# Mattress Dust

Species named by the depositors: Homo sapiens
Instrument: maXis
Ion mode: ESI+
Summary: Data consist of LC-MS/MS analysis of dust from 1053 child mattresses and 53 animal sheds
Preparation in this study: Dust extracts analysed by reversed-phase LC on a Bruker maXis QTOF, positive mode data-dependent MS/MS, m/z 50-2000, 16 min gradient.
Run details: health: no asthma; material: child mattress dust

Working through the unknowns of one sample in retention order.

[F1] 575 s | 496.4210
Very strong (above 70% of base peak) | 133.087	177.112
Strong (30-70%) | 283.175 [C12H27O7+]	479.390 [C26H55O7+ loss of NH3]
Medium (10-30%) | 134.089	178.116	197.224 [C14H29+]	285.277	480.395
Weak (below 10%) | 89.062	111.115 [C8H15+]	113.132 [C8H17+]	125.132 [C9H17+]	127.149 [C9H19+]	151.098 [C6H15O4+]	155.178 [C11H23+]	195.125	221.139	239.149 [C10H23O6+]	241.251 [C16H33O+]	284.178	391.331
Which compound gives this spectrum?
Likely formula C26H54O7 ([M+NH4]+, ion C26H58NO7+). Likely class: Organooxygen compounds. This scan alone may not settle the call.
Structure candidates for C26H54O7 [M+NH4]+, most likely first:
- 3,6,9,12,15,18-Hexaoxadotriacontan-1-ol, CCCCCCCCCCCCCCOCCOCCOCCOCCOCCOCCO 42%
- other 58%

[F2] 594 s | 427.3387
Very strong (above 70% of base peak) | 427.339 [C23H48NaO5+ (precursor)]
Medium (10-30%) | 339.327 [C22H43O2+ loss of CH5NaO3]
Weak (below 10%) | 340.331	369.333 [C23H45O3+ loss of H3NaO2]
Which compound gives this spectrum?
[M+Na]+ of C23H48O5; a weak lead is 2-[2-[2-(2-pentadecoxyethoxy)ethoxy]ethoxy]ethanol, CCCCCCCCCCCCCCCOCCOCCOCCOCCO or something close to it. Another ion of the same compound would help confirm this.

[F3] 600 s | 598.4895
Very strong (above 70% of base peak) | 133.086	177.112
Strong (30-70%) | 371.227 [C16H35O9+]
Medium (10-30%) | 178.116	211.242 [C15H31+]	221.138	299.295 [C19H39O2+]	343.321	581.460 [C31H65O9+ loss of NH3]	582.457 [C30H64NO9+ loss of CH4]	598.487 [C31H68NO9+ (precursor)]
Weak (below 10%) | 111.115 [C8H15+]	127.150 [C9H19+]	131.071 [C6H11O3+]	134.089	135.098	151.099	155.178 [C11H23+]	169.196 [C12H25+]	175.098 [C8H15O4+]	212.246	222.143	239.147 [C10H23O6+]	265.164 [C12H25O6+]	283.174 [C12H27O7+]	309.192 [C14H29O7+]	327.199	344.325	372.229	493.410 [C27H57O7+]
What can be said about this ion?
[M+NH4]+ of C31H64O9; a weak lead is CCCCCCCCCCCCCCCOCCOCCOCCOCCOCCOCCOCCOCCO or something close to it. Likely class: Organooxygen compounds.
Structure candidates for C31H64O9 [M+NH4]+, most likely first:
- CCCCCCCCCCCCCCCOCCOCCOCCOCCOCCOCCOCCOCCO 41%
- other 59%

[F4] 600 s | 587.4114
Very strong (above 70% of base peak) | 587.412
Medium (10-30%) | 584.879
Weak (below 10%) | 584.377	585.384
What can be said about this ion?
Ion formula C30H60NaO9+; adduct and structure open. Another ion of the same compound would help confirm this.

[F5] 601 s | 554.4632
Very strong (above 70% of base peak) | 133.086
Strong (30-70%) | 177.112	327.200 [C14H31O8+]
Medium (10-30%) | 211.241 [C15H31+]	221.137	239.146 [C10H23O6+]	283.174 [C12H27O7+]	299.293 [C19H39O2+]	343.319	537.436 [C29H61O8+ loss of NH3]	538.441
Weak (below 10%) | 117.089 [C6H13O2+]	131.070 [C6H11O3+]	134.091	135.098	141.163	151.095 [C6H15O4+]	155.178 [C11H23+]	156.182	169.197	170.193	178.114	195.122 [C8H19O5+]	196.125	255.268 [C17H35O+]	265.163 [C12H25O6+]	300.296	309.196	328.209	554.456 [C29H64NO8+ (precursor)]
What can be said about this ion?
[M+NH4]+ of C29H60O8; a weak lead is CCCCCCCCCCCCCCCOCCOCCOCCOCCOCCOCCOCCO or something close to it.
Structure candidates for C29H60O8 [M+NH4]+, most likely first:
- CCCCCCCCCCCCCCCOCCOCCOCCOCCOCCOCCOCCO 55%
- other 45%

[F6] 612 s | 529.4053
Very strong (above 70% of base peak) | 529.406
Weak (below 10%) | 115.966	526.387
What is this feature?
Tentative composition C28H58NaO7+. Another ion of the same compound would help confirm this.

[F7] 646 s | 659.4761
Very strong (above 70% of base peak) | 659.469 [C34H68NaO10+ (precursor)]
Medium (10-30%) | 144.077	166.092	177.112
Weak (below 10%) | 133.086	221.139	312.297	421.237 [C18H38NaO9+]	526.287	657.359
Identity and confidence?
Tentative composition C34H68NaO10+. This scan alone may not settle the call.

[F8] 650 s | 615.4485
Very strong (above 70% of base peak) | 615.445 [C32H64NaO9+ (precursor)]
Medium (10-30%) | 133.086	144.077	177.113
Weak (below 10%) | 134.089	166.088	311.299	331.177 [C16H27O7+]	377.212 [C16H34NaO8+]	421.237 [C18H38NaO9+]	471.329 [C24H48NaO7+]	613.342
Which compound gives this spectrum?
Likely formula C32H64O9 ([M+Na]+, ion C32H64NaO9+). Another ion of the same compound would help confirm this.

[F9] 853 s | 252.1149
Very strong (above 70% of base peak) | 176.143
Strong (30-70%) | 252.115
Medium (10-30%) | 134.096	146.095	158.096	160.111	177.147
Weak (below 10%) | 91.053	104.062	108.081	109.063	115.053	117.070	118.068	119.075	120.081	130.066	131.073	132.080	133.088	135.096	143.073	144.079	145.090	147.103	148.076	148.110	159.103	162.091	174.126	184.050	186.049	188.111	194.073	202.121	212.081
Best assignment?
Tentative formulas, best first: C14H19ClNO+ (score 0.23, explains 76%). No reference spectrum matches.

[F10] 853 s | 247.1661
Very strong (above 70% of base peak) | 124.087 [C6H10N3+]
Strong (30-70%) | 148.087 [C8H10N3+ loss of C4H9N3]
Medium (10-30%) | 107.060 [C6H7N2+]	125.090	165.112 [C8H13N4+ loss of C4H6N2]
Weak (below 10%) | 149.089	166.116	189.113 [C10H13N4+ loss of C2H6N2]	190.115	206.138	230.139
Best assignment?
Tentative composition C12H19N6+.
